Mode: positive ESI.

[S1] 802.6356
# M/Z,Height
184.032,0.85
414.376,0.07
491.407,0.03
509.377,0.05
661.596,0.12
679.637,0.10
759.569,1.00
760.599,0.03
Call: Best ion formula, uncertain: C45H89NO8P+. A better scan would help confirm this. Some main peaks are unassigned, so the spectrum may be mixed. Retention 23.0 min.

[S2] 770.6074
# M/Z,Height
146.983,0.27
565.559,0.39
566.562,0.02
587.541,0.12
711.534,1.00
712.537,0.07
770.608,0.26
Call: Ion C42H86NNaO7P+, likely [M+Na]+ of C42H86NO7P; structure open. Likely class: Glycerophospholipids. Retention 23.0 min.
Peak assignments: 770.608 precursor | 711.534 C39H77NaO7P+ loss of C3H9N | 587.541 C37H72NaO3+ loss of C5H14NO4P | 565.559 C37H73O3+ | 146.983 C2H5NaO4P+

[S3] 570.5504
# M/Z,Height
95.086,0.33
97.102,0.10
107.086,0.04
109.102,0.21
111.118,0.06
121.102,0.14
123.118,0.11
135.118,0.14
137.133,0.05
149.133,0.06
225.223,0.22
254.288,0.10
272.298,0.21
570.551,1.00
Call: Best ion formula, uncertain: C35H72NO4+. A better scan would help confirm this. Retention 22.8 min.
Peak assignments: 570.551 precursor | 225.223 C15H29O+ | 149.133 C11H17+ | 137.133 C10H17+ | 135.118 C10H15+ | 123.118 C9H15+ | 121.102 C9H13+ | 111.118 C8H15+ | 109.102 C8H13+ | 107.086 C8H11+ | 97.102 C7H13+ | 95.086 C7H11+

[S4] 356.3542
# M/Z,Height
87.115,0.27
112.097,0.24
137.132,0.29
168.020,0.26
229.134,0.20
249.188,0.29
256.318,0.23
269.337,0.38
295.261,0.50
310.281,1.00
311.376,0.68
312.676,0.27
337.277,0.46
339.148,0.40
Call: Best ion formula, uncertain: C22H46NO2+. Some main peaks are unassigned, so the spectrum may be mixed. Retention 22.5 min.

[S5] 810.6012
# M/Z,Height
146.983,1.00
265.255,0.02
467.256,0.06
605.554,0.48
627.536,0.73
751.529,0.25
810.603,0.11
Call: Best ion formula, uncertain: C44H86NNaO8P+. A better scan would help confirm this. Retention 22.3 min.
Peak assignments: 810.603 precursor | 751.529 C41H77NaO8P+ loss of C3H9N | 605.554 C39H73O4+ | 467.256 C23H41NaO6P+ | 146.983 C2H5NaO4P+

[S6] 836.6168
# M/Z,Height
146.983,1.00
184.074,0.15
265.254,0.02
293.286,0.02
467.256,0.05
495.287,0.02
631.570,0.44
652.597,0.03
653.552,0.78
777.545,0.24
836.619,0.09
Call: Ion C46H88NNaO8P+, likely [M+Na]+ of C46H88NO8P; structure open. Likely class: Glycerophospholipids. A better scan would help confirm this. Retention 22.4 min.
Peak assignments: 836.619 precursor | 777.545 C43H79NaO8P+ loss of C3H9N | 631.570 C41H75O4+ | 467.256 C23H41NaO6P+ | 146.983 C2H5NaO4P+

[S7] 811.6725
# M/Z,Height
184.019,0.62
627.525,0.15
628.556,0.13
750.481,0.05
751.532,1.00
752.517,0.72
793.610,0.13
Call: Best ion formula, uncertain: C47H92N2O6P+. A better scan would help confirm this. Some main peaks are unassigned, so the spectrum may be mixed. Retention 22.5 min.

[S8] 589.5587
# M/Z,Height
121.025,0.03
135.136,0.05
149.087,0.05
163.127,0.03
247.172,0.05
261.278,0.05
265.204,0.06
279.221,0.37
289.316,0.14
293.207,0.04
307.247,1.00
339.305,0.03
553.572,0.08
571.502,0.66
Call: Ion formula C39H73O3+; adduct and structure open. A better scan would help confirm this. Some main peaks are unassigned, so the spectrum may be mixed. Retention 23.2 min.

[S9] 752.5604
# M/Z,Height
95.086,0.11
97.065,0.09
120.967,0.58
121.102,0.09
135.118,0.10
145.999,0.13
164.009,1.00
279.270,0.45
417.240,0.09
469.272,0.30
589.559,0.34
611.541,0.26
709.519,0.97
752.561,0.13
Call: Best ion formula, uncertain: C41H80NNaO7P+. A better scan would help confirm this. Retention 23.1 min.
Peak assignments: 752.561 precursor | 709.519 C39H75NaO7P+ loss of C2H5N | 611.541 C39H72NaO3+ loss of C2H8NO4P | 589.559 C39H73O3+ loss of C2H7NNaO4P | 469.272 C23H43NaO6P+ | 417.240 C19H39NaO6P+ | 279.270 C19H35O+ | 164.009 C2H8NNaO4P+ | 145.999 C2H6NNaO3P+ | 135.118 C10H15+ | 121.102 C9H13+ | 97.065 C6H9O+ | 95.086 C7H11+

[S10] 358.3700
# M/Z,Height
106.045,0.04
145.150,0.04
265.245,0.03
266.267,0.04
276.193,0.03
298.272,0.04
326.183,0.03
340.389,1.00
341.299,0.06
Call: Best ion formula, uncertain: C22H48NO2+. A better scan would help confirm this. Retention 22.8 min.

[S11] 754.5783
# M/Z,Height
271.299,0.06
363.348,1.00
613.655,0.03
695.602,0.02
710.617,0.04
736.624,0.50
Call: Best ion formula, uncertain: C43H81NO7P+. A better scan would help confirm this. Retention 23.0 min.

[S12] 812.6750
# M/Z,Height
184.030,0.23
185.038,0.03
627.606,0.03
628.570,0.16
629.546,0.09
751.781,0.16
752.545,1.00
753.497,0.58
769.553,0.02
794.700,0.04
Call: Best ion formula, uncertain: C47H92N2O6P+. What was isolated is the M+1 isotope of that ion. Retention 22.4 min.

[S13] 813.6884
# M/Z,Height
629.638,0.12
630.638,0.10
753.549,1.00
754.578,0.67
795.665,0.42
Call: Ion formula C47H94N2O6P+; adduct and structure open. A better scan would help confirm this. Some main peaks are unassigned, so the spectrum may be mixed. Retention 23.4 min.

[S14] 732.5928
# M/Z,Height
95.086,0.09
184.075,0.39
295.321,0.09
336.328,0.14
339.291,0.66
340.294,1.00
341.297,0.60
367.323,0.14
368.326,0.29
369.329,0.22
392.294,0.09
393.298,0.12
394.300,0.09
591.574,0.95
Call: Best ion formula, uncertain: C41H83NO7P+. Likely class: Glycerophospholipids. Retention 23.3 min.
Peak assignments: 591.574 C39H75O3+ loss of C2H8NO4P | 392.294 C20H43NO4P+ | 367.323 C23H43O3+ | 339.291 C21H39O3+ | 336.328 C22H42NO+ | 184.075 C5H15NO4P+ | 95.086 C7H11+

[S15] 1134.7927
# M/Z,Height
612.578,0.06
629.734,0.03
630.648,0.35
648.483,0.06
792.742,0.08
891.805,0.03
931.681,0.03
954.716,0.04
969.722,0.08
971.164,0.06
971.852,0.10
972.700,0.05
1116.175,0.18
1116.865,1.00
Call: Best ion formula, uncertain: C60H112NO18+. A better scan would help confirm this. Retention 22.9 min.

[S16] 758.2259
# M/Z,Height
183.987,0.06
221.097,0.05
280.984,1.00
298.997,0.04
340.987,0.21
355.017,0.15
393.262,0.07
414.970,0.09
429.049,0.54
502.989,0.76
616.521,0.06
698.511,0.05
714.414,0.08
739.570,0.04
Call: Reads as siloxane background ion. A better scan would help confirm this. Retention 23.0 min.

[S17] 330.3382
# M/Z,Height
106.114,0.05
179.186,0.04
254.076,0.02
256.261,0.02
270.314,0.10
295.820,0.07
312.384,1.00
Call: Best ion formula, uncertain: C20H44NO2+. Some main peaks are unassigned, so the spectrum may be mixed. Retention 22.7 min.

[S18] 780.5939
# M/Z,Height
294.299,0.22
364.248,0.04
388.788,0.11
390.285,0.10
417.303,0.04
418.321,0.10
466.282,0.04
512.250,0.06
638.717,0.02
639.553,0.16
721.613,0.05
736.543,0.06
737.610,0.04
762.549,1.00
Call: Best ion formula, uncertain: C45H83NO7P+. Retention 22.9 min.

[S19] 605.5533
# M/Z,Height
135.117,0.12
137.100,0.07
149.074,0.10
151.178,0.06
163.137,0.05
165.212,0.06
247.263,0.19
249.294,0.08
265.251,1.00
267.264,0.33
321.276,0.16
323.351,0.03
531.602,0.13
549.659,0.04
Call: Best ion formula, uncertain: C39H73O4+. Retention 22.7 min.

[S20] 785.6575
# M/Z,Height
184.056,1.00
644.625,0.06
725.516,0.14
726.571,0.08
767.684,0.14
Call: Ion formula C45H90N2O6P+; adduct and structure open. A better scan would help confirm this. Some main peaks are unassigned, so the spectrum may be mixed. Retention 22.5 min.

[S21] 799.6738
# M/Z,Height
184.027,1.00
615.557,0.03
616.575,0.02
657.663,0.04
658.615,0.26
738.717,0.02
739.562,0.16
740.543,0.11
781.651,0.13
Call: Best ion formula, uncertain: C46H92N2O6P+. A better scan would help confirm this. Retention 22.9 min.

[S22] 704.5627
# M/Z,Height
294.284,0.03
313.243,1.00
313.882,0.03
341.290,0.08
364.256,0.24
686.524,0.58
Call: Best ion formula, uncertain: C39H79NO7P+. A better scan would help confirm this. Retention 23.1 min.
Peak assignments: 313.243 C21H31NO+•

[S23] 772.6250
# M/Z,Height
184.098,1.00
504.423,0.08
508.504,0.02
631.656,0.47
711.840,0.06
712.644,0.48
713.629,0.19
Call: Best ion formula, uncertain: C44H87NO7P+. A better scan would help confirm this. Retention 23.0 min.

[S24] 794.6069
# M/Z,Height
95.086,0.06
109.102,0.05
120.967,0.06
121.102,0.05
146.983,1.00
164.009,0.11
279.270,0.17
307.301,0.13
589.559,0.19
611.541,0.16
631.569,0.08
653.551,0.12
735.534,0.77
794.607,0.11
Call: A weak lead: PC O-36:2, C44H86NO7P, [M+Na]+. Retention 22.9 min.
Peak assignments: 794.607 precursor | 735.534 C41H77NaO7P+ loss of C3H9N | 611.541 C39H72NaO3+ loss of C5H14NO4P | 589.559 C39H73O3+ | 307.301 C21H39O+ | 279.270 C19H35O+ | 164.009 C2H8NNaO4P+ | 146.983 C2H5NaO4P+ | 121.102 C9H13+ | 109.102 C8H13+ | 95.086 C7H11+

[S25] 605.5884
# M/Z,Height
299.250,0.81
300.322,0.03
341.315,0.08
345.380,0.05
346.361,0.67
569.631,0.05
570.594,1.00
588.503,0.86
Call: Reads as inorganic or metal-containing ion. A better scan would help confirm this. Retention 22.9 min.

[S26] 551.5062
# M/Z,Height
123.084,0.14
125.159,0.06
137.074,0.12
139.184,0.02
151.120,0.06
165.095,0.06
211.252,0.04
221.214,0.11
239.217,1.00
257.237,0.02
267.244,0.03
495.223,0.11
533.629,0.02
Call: Ion formula C35H67O4+; adduct and structure open. A better scan would help confirm this. Some main peaks are unassigned, so the spectrum may be mixed. Retention 23.4 min.

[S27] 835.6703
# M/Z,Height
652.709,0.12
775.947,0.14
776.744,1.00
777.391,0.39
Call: Ion formula C47H93N2NaO6P+; adduct and structure open. A better scan would help confirm this. Some main peaks are unassigned, so the spectrum may be mixed. Retention 23.4 min.

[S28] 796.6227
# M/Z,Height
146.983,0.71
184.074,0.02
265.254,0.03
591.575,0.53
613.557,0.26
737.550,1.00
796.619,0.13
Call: Best ion formula, uncertain: C44H88NNaO7P+. Likely class: Glycerophospholipids. Retention 23.2 min.
Peak assignments: 796.619 precursor | 737.550 C41H79NaO7P+ loss of C3H9N | 613.557 C39H74NaO3+ loss of C5H14NO4P | 591.575 C39H75O3+ | 146.983 C2H5NaO4P+

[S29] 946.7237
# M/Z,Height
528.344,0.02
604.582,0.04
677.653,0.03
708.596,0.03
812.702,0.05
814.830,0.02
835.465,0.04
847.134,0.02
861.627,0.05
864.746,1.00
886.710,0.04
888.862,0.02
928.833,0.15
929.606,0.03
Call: Best ion formula, uncertain: C52H100NO13+. A better scan would help confirm this. Some main peaks are unassigned, so the spectrum may be mixed. Retention 23.3 min.

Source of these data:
Source: Homo sapiens
MS platform: LTQ Orbitrap Velos
Preparation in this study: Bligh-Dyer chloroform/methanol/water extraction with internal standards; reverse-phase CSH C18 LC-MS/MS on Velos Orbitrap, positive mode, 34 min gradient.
Strain: HEK293T
Treatment: viral protein E plasmid
Material: cells
Time: 48 h
Title: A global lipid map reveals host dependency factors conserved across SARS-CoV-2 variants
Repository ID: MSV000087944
